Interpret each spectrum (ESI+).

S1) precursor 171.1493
55.055 = 47 C4H7+
72.045 = 617 C3H6NO+ (C6H13N lost)
83.086 = 136 C6H11+ (C3H8N2O lost)
89.071 = 907 C3H9N2O+ (C6H10 lost)
92.050 = 79 C6H6N+ (C3H13NO lost)
93.057 = 59
116.972 = 69
121.957 = 24
171.149 = 999 C9H19N2O+ (precursor)
-> Tentatively 3-Cyclohexyl-1,1-dimethylurea, CN(C)C(=O)NC1CCCCC1 (C9H18N2O, [M+H]+). (p = 0.58). Retention time: 9.3 min.
Candidates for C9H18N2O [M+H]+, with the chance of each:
- 0.58 3-Cyclohexyl-1,1-dimethylurea, CN(C)C(=O)NC1CCCCC1
- 0.42 something else

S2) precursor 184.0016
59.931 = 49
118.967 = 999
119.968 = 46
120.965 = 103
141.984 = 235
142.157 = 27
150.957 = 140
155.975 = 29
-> Likely inorganic or metal-containing ion. (p = 0.80). Retention time: 9.3 min.

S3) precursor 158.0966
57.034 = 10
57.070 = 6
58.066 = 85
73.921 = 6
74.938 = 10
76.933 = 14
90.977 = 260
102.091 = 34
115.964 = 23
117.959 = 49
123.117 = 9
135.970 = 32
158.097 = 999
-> No confident match or formula. Retention time: 9.4 min.

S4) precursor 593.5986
66.054 = 63
72.006 = 52
123.130 = 55
273.266 = 68
274.071 = 62
309.326 = 258 C20H41N2+
310.310 = 999 C20H40NO+
327.338 = 344 C20H43N2O+
-> Tentatively CCCCCCCCCCCCCCCCCC(=O)NCCNC(=O)CCCCCCCCCCCCCCCCC or a related isomer (C38H76N2O2, [M+H]+). Likely class: Fatty Acyls. (p = 0.65). Retention time: 9.5 min.
Candidates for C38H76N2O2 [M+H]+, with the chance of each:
- 0.65 CCCCCCCCCCCCCCCCCC(=O)NCCNC(=O)CCCCCCCCCCCCCCCCC
- 0.35 something else

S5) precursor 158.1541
57.070 = 30 C4H9+
58.066 = 347 C3H8N+
81.070 = 16 C6H9+ (C3H11NO lost)
85.065 = 32 C5H9O+ (C4H11N lost)
90.977 = 50
102.091 = 75 C5H12NO+ (C4H8 lost)
123.117 = 82 C9H15+ (H2O + NH3 lost)
158.154 = 999 C9H20NO+ (precursor)
-> [M+H]+ of C9H19NO, probably 2,2,6,6-Tetramethyl-4-piperidinol, CC1(C)CC(O)CC(C)(C)N1. (p = 0.77). Retention time: 11.7 min.
Candidates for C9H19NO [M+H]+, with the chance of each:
- 0.77 2,2,6,6-Tetramethyl-4-piperidinol, CC1(C)CC(O)CC(C)(C)N1
- 0.23 something else

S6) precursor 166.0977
67.029 = 28
83.061 = 192 C4H7N2+ (C4H5NO lost)
102.956 = 29
107.060 = 47 C6H7N2+ (C2H5NO lost)
115.964 = 347
116.972 = 129
123.079 = 42
124.087 = 999 C6H10N3+ (C2H2O lost)
125.071 = 115 C6H9N2O+ (C2H3N lost)
125.082 = 437
133.975 = 111
142.967 = 85
148.087 = 196 C8H10N3+ (H2O lost)
149.081 = 111
166.098 = 552 C8H12N3O+ (precursor)
-> Ion C8H12N3O+, likely [M+H]+ of C8H11N3O; structure open. (p = 0.86). Retention time: 11.7 min.
Candidates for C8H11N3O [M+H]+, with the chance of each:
- 0.09 N-(2,5-dimethylpyrimidin-4-yl)acetamide, CC(=O)Nc1nc(C)ncc1C (in silico)
- 0.04 CC(=O)Nc1cnc(C)nc1C (in silico)
- 0.04 CC(=O)Nc1nc(C)cnc1C (in silico)
- 0.83 something else

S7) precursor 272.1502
64.978 = 70
69.067 = 29
89.081 = 31
110.118 = 34
119.075 = 35
230.140 = 626 C12H16N5+ (C2H2O lost)
231.124 = 310 C12H15N4O+ (C2H3N lost)
272.151 = 999 C14H18N5O+ (precursor)
-> Tentative composition C14H18N5O+. This scan alone may not settle the call. (p = 0.71). Retention time: 11.8 min.

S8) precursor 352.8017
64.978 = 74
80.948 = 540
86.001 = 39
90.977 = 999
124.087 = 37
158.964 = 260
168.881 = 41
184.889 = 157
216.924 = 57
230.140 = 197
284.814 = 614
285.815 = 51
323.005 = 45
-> Likely inorganic or metal-containing ion. (p = 0.80). Retention time: 11.8 min.

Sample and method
Source: Mus musculus
Instrument: Q Exactive
Extract: methanol-water (1:1)
Method: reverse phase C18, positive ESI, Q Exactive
Study: ABX 3D Mouse Plates 1-16
MassIVE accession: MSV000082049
